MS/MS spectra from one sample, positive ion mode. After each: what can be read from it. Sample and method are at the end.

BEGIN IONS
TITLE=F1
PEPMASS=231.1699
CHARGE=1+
185.1649 3
132.1020 4
118.0863 3
86.0964 100 C5H12N+
72.0808 55 C4H10N+
END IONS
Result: Tentatively ValylIsoleucine, CCC(C)C(NC(=O)C(N)C(C)C)C(=O)O or a related isomer (C11H22N2O3, [M+H]+). Likely class: Carboxylic acids and derivatives. Estimated probability 0.55. It comes off at 2.6 min.

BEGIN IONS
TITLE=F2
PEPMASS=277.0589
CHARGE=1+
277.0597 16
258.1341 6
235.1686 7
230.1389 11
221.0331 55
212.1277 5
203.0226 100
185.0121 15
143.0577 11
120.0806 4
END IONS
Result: Candidate ion formulas, none certain: C7H19O7P2+, score 0.49. It comes off at 2.6 min.

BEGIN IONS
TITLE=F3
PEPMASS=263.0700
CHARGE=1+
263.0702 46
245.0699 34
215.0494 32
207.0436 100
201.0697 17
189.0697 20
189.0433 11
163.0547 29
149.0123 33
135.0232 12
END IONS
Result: Precursor loses C2H2O3 to 189.0697. Small ions: 163.0547 C13H7+. It comes off at 2.6 min.

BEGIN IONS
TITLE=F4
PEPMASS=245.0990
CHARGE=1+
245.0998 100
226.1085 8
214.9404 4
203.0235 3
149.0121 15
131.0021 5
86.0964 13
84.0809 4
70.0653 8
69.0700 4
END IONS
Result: Small ions: 86.0964 C5H12N+, 69.0700 C5H9+. Commonly read as 86.0964 (leucine or isoleucine immonium), though other structures fit. It comes off at 2.6 min.

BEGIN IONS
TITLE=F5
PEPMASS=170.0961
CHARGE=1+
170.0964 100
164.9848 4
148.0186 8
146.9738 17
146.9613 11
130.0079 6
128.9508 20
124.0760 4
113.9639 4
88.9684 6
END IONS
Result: Ion formula probably C12H12N+. It comes off at 2.6 min.

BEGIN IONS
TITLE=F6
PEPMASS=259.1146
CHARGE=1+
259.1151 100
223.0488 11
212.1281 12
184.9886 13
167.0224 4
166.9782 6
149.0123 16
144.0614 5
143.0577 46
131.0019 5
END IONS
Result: Ion formula probably C10H20NaO6+. This ion alone may not settle the call. It comes off at 2.6 min.

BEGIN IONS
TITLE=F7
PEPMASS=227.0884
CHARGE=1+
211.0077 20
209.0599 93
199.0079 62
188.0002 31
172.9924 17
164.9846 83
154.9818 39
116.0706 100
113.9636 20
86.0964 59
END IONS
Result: Unknown. It comes off at 2.7 min.

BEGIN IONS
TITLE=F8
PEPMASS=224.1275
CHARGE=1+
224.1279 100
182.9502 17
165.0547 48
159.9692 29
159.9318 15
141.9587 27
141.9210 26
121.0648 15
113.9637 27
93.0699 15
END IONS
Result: The ion is C12H18NO3+. A better scan would help confirm this. It comes off at 2.7 min.

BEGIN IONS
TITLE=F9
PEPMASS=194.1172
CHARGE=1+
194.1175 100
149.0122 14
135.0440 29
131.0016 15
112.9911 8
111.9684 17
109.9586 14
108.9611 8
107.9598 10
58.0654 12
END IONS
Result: Ion formula probably C11H16NO2+. It comes off at 2.7 min.

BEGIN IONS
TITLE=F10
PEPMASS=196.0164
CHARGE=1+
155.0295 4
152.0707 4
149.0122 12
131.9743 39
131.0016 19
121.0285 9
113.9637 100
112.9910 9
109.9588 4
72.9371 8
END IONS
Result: Likely inorganic or metal-containing ion. Estimated probability 0.80. It comes off at 2.7 min.

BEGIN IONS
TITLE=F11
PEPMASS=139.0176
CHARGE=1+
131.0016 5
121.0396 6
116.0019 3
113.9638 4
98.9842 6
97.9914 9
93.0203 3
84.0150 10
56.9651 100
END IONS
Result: Likely calcium adduct ion: CaC4H7N2O+. Estimated probability 0.92. It comes off at 2.7 min.

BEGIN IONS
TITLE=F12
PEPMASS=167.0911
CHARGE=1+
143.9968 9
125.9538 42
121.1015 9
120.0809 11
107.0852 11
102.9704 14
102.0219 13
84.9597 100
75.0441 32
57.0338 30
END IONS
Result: Small ions: 121.1015 C9H13+, 75.0441 C3H7O2+. It comes off at 2.7 min.

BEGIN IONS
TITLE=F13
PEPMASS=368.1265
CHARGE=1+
307.1107 48 C15H19N2O3S+ (CH3NO2 lost)
279.1158 28 C14H19N2O2S+ (C2H3NO3 lost)
261.1052 22 C14H17N2OS+
189.0691 47
175.0866 63 C10H11N2O+
174.0583 65 C7H12NO2S+
160.0427 55 C6H10NO2S+
151.0865 24 C8H11N2O+
147.0916 36 C9H11N2+
106.0651 100 C7H8N+
END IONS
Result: Tentatively CC1(C)SC(C(NC(=O)C(N)c2ccccc2)C(=O)O)NC1C(=O)O or a related isomer (C16H21N3O5S, [M+H]+). Likely class: Carboxylic acids and derivatives. Estimated probability 0.60. It comes off at 2.7 min.
Candidates for C16H21N3O5S [M+H]+, with the chance of each: 0.60 CC1(C)SC(C(NC(=O)C(N)c2ccccc2)C(=O)O)NC1C(=O)O; 0.40 not listed

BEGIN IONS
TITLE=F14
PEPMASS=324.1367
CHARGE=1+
324.1372 30 C15H22N3O3S+ (precursor)
307.1108 66 C15H19N2O3S+ (NH3 lost)
279.1158 35 C14H19N2O2S+ (CH3NO lost)
189.0692 50 C7H13N2O2S+
175.0865 67 C10H11N2O+
174.0583 68 C7H12NO2S+
160.0427 47 C6H10NO2S+
151.0867 29 C8H11N2O+
147.0916 36 C9H11N2+
106.0651 100 C7H8N+
END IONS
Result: [M+H]+ of C15H21N3O3S, probably CC1(C)SC(CNC(=O)C(N)c2ccccc2)NC1C(=O)O. Likely class: Carboxylic acids and derivatives. Estimated probability 0.71. It comes off at 2.7 min.
Candidates for C15H21N3O3S [M+H]+, with the chance of each: 0.71 CC1(C)SC(CNC(=O)C(N)c2ccccc2)NC1C(=O)O; 0.29 not listed

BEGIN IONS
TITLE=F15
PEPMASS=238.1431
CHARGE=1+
238.1434 32 C13H20NO3+ (precursor)
220.1331 20 C13H18NO2+ (H2O lost)
192.1382 41 C12H18NO+ (CH2O2 lost)
177.9923 100
174.1277 44 C12H16N+ (CH2O2 + H2O lost)
163.9766 21
151.9767 16
149.9612 17
142.0499 30 C6H8NO3+ (C7H12 lost)
120.0808 31 C8H10N+
END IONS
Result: C13H20NO3+; most likely C13H19NO3 as [M+H]+. No structure assigned. Likely class: Carboxylic acids and derivatives. Estimated probability 0.99. It comes off at 2.7 min.
Candidates for C13H19NO3 [M+H]+, with the chance of each: 0.21 CC(O)C(C)NC(Cc1ccccc1)C(=O)O (in silico); 0.79 not listed

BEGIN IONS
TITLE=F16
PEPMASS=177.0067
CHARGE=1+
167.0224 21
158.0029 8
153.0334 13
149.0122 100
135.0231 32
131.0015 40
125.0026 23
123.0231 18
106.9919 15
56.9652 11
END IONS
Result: Likely calcium adduct ion: CaC5H8NO2Na+. Estimated probability 0.93. It comes off at 2.7 min.

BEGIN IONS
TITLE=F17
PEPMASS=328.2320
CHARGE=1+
283.1747 20 C12H27O7+ (C2H7N lost)
282.1817 13
177.1120 15 C8H17O4+
133.0860 75 C6H13O3+
116.0706 9
89.0597 100 C4H9O2+
86.0963 15
72.0809 4
70.0653 3
END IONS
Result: Ion formula probably C14H34NO7+. Estimated probability 0.67. It comes off at 2.8 min.
Candidates for C14H30O7 [M+NH4]+, with the chance of each: 0.51 CCOCCOCCOCCOCCOCCOCCO; 0.49 not listed

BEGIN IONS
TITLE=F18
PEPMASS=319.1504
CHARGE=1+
302.1245 57 C14H16N5O3+ (NH3 lost)
277.1295 100 C13H17N4O3+ (CH2N2 lost)
261.1299 15
259.1182 7 C13H15N4O2+ (CH4N2O lost)
227.0224 5
181.9466 4
129.1019 7 C6H13N2O+
86.0963 13 C5H12N+
84.0805 5 C5H10N+
72.0807 5 C4H10N+
END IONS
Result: Ion formula probably C14H19N6O3+. Estimated probability 0.77. It comes off at 2.8 min.

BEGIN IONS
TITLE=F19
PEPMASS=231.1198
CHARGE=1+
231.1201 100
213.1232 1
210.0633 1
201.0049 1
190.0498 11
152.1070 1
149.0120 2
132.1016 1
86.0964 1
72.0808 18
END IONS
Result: Small ions: 152.1070 C9H14NO+, 86.0964 C5H12N+, 72.0808 C4H10N+. It comes off at 2.8 min.

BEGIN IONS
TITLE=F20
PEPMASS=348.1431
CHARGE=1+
348.1439 100 C18H22NO6+ (precursor)
330.1044 1
200.0918 21 C9H14NO4+
149.0596 2 C9H9O2+
136.0618 10
131.0493 13 C9H7O+
107.0491 5 C7H7O+
103.0544 3 C8H7+
86.0965 4
72.0809 1
END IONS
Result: Ion formula probably C18H22NO6+. This ion alone may not settle the call. Estimated probability 0.64. It comes off at 2.8 min.

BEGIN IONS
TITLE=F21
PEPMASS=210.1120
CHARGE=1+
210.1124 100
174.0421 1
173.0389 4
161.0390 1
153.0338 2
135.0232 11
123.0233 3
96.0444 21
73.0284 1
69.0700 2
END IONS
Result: Small ions: 96.0444 C5H6NO+, 73.0284 C3H5O2+, 69.0700 C5H9+. It comes off at 2.8 min.

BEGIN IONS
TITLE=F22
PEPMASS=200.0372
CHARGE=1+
200.0375 100 C8H10NO3S+ (precursor)
172.0426 20 C7H10NO2S+ (CO lost)
158.9615 4
154.0322 23 C7H8NOS+ (CH2O2 lost)
146.9614 7
128.9509 10
126.0372 94 C6H8NS+ (C2H2O3 lost)
125.0026 7
105.0005 5 C3H5O2S+ (C5H5NO lost)
58.9952 4 C2H3S+
END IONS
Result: Ion formula probably C8H10NO3S+. Estimated probability 0.85. It comes off at 2.9 min.

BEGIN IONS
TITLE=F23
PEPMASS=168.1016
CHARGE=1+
168.1018 94 C9H14NO2+ (precursor)
150.0910 10 C9H12NO+ (H2O lost)
140.9511 10
140.1070 100 C8H14NO+ (CO lost)
125.9535 10
122.0963 10 C8H12N+ (CH2O2 lost)
98.0600 23 C5H8NO+ (C4H6O lost)
84.9597 45
75.0441 13 C3H7O2+ (C6H7N lost)
57.0338 13 C3H5O+
END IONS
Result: Ion formula probably C9H14NO2+. Estimated probability 0.69. It comes off at 2.9 min.

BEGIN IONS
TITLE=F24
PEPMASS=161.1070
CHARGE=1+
151.0451 4
144.0808 100 C10H10N+ (NH3 lost)
133.0346 11
END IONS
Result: [M+H]+ of C10H12N2, probably Tryptamine, NCCc1c[nH]c2ccccc12. Likely class: Indoles and derivatives. Estimated probability 0.73. It comes off at 2.9 min.
Candidates for C10H12N2 [M+H]+, with the chance of each: 0.73 Tryptamine, NCCc1c[nH]c2ccccc12; 0.27 not listed

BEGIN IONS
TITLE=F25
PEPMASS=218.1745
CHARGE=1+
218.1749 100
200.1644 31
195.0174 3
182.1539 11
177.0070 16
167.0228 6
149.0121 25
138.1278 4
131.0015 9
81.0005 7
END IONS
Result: Tentatively 9-(2-hydroxyethylamino)nonanoic acid, O=C(O)CCCCCCCCNCCO (C11H23NO3, [M+H]+). It comes off at 2.9 min.

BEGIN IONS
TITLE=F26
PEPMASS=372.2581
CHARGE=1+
177.1124 16 C8H17O4+
147.0653 16 C6H11O4+
133.0859 80 C6H13O3+
129.0547 41 C6H9O3+
111.0441 27 C6H7O2+
101.0599 8 C5H9O2+
89.0597 100 C4H9O2+
86.0964 30
72.0809 7
70.0653 18
END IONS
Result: The ion is C16H38NO8+. Likely class: Organooxygen compounds. A better scan would help confirm this. Estimated probability 0.97. It comes off at 2.9 min.

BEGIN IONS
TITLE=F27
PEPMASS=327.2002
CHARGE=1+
238.0383 6
149.0126 6
133.0859 38 C6H13O3+
89.0597 100 C4H9O2+
END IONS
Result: [M+H]+ of C14H30O8, probably heptaethylene glycol, OCCOCCOCCOCCOCCOCCOCCO. Likely class: Organooxygen compounds. Estimated probability 0.84. It comes off at 2.9 min.
Candidates for C14H30O8 [M+H]+, with the chance of each: 0.84 heptaethylene glycol, OCCOCCOCCOCCOCCOCCOCCO; 0.16 not listed

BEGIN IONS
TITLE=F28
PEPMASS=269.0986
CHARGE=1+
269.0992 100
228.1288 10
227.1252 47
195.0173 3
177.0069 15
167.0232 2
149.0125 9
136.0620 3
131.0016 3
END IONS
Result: Ion formula probably C11H18NaO6+. This ion alone may not settle the call. It comes off at 2.9 min.

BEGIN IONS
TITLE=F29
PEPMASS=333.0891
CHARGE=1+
236.0375 20 C11H10NO3S+ (C5H7NO lost)
218.0268 43 C11H8NO2S+
192.0477 59 C10H10NOS+
174.0548 26 C10H8NO2+
173.1285 100
165.0659 24 C8H9N2O2+
164.0527 43 C9H10NS+
121.0104 23 C7H5S+
114.0008 50 C4H4NOS+
70.0652 37 C4H8N+
END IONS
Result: Ion formula probably C16H17N2O4S+. Estimated probability 0.50. It comes off at 2.9 min.
Candidates for C16H18N2O5S [M+H-H2O]+, with the chance of each: 0.10 CC1(C)SC2C(NC(=O)C(O)c3ccccc3)C(=O)N2C1C(=O)O; 0.90 not listed

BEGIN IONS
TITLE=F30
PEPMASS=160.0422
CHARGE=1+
160.0429 67 C6H10NO2S+ (precursor)
137.0190 15
114.0914 34
114.0372 100 C5H8NS+ (CH2O2 lost)
113.0415 17
104.0362 19
88.0393 14 C3H6NO2+ (C3H4S lost)
86.0964 26
84.0807 28 C5H10N+ (CO2S lost)
72.0807 13 C4H10N+ (C2O2S lost)
END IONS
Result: Ion formula probably C6H10NO2S+. Estimated probability 0.53. It comes off at 3.0 min.

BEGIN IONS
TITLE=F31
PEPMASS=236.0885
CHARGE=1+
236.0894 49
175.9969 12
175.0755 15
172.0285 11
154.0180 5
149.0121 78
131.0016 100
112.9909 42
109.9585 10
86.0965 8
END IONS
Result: Ion formula probably C10H15NNaO4+. This ion alone may not settle the call. Some main peaks are unassigned, so the spectrum may be mixed. It comes off at 3.0 min.

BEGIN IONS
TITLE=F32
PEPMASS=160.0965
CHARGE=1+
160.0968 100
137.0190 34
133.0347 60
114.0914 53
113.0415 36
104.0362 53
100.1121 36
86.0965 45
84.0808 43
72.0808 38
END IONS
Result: C7H14NO3+; most likely C7H13NO3 as [M+H]+. No structure assigned. It comes off at 3.0 min.

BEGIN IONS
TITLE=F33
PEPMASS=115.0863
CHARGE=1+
115.0866 100 C5H11N2O+ (precursor)
87.0917 15 C4H11N2+ (CO lost)
58.0654 23 C3H8N+ (C2H3NO lost)
56.0498 3 C3H6N+ (C2H5NO lost)
END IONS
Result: Tentatively 1,3-Dimethyl-2-imidazolidinone, CN1CCN(C)C1=O (C5H10N2O, [M+H]+). Estimated probability 0.68. It comes off at 3.0 min.
Candidates for C5H10N2O [M+H]+, with the chance of each: 0.68 1,3-Dimethyl-2-imidazolidinone, CN1CCN(C)C1=O; 0.07 1-methylpiperazin-2-one, CN1CCNCC1=O; 0.25 not listed

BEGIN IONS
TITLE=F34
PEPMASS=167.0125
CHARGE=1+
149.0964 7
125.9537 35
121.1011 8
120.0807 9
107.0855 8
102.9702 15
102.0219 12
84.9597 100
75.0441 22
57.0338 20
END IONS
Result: Likely inorganic or metal-containing ion. A better scan would help confirm this. Estimated probability 0.78. It comes off at 3.0 min.

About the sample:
Organism: Mandrillus sphinx
Acquired on: Q Exactive
Material: feces
Method: LC-MS/MS, Q Exactive, DDA
Extract: 50% methanol
Dataset: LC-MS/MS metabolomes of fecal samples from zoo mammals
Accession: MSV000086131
